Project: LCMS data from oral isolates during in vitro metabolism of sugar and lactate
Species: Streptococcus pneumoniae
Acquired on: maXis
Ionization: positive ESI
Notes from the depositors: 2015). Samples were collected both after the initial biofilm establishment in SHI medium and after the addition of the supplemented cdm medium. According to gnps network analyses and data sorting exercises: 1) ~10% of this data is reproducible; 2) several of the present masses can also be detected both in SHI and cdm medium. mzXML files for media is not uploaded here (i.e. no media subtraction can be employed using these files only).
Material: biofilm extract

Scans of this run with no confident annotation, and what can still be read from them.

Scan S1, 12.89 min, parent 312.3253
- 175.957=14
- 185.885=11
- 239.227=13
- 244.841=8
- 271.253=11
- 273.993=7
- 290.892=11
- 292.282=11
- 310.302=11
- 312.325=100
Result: Best ion formula, uncertain: C20H42NO+. This scan alone may not settle the call.

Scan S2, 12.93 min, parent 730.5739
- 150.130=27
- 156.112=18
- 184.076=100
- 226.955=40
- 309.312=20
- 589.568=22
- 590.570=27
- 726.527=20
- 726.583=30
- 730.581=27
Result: Best ion formula, uncertain: C41H81NO7P+. This scan alone may not settle the call. Some main peaks are unassigned, so the spectrum may be mixed.

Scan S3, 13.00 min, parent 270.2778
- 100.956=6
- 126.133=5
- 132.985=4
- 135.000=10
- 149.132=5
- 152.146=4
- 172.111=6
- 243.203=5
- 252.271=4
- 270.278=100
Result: Best ion formula, uncertain: C17H36NO+. This scan alone may not settle the call.

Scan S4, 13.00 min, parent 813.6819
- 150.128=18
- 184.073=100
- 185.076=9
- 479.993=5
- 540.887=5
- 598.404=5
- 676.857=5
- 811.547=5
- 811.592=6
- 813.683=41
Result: Likely formula C47H93N2O6P ([M+H]+, ion C47H94N2O6P+). Likely class: Sphingolipids.
Fragment ions: 150.128 = C10H16N+ | 184.073 = C5H15NO4P+ | 813.683 = precursor

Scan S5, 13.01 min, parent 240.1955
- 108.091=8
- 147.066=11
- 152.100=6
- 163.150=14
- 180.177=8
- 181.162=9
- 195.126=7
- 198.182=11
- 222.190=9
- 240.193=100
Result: Best ion formula, uncertain: C14H26NO2+. This scan alone may not settle the call.

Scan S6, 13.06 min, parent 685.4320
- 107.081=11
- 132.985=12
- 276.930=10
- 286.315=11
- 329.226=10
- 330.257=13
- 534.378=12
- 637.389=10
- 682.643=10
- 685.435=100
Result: Best ion formula, uncertain: C42H63NaO4P+. This ion alone may not settle the call.

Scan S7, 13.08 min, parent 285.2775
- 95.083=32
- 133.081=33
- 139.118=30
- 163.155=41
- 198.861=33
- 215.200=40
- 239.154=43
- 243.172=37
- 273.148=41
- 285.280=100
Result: Best ion formula, uncertain: C18H37O2+. This scan alone may not settle the call. Some main peaks are unassigned, so the spectrum may be mixed.

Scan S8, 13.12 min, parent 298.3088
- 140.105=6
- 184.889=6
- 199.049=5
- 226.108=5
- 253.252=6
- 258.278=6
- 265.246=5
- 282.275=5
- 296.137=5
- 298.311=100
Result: Best ion formula, uncertain: C19H40NO+. This scan alone may not settle the call.

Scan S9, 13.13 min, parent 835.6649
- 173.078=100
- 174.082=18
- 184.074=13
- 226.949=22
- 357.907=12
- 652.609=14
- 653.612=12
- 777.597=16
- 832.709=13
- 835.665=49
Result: Best ion formula, uncertain: C49H92N2O6P+. This scan alone may not settle the call.

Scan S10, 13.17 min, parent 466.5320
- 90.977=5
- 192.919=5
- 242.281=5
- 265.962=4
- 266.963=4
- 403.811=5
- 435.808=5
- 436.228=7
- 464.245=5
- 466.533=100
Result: Best ion formula, uncertain: C32H68N+. This scan alone may not settle the call.

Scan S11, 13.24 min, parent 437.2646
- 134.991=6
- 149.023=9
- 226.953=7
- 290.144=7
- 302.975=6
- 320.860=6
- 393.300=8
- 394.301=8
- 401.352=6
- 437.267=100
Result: Best ion formula, uncertain: C26H38NaO4+. This ion alone may not settle the call.

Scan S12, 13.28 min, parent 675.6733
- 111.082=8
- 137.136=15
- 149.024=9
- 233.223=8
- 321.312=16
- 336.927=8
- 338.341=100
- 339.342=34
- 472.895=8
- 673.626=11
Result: Best ion formula, uncertain: C44H87N2O2+. This scan alone may not settle the call.
Fragment ions: 233.223 = C12H29N2O2+ | 321.312 = C22H41O+ | 338.341 = C22H44NO+

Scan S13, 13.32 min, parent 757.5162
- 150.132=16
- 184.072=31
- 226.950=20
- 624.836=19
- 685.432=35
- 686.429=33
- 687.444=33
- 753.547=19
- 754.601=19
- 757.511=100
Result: A weak lead: LPS 34:5, C40H70NO9P, [M+NH4]+.

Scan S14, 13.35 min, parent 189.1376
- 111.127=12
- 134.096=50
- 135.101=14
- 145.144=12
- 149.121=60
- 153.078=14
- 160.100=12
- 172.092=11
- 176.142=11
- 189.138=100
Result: The ion is C12H17N2+. This scan alone may not settle the call.

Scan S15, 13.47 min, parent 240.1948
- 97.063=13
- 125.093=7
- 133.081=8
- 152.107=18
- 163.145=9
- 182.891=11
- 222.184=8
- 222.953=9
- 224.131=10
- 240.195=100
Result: Best ion formula, uncertain: C14H26NO2+. This scan alone may not settle the call.
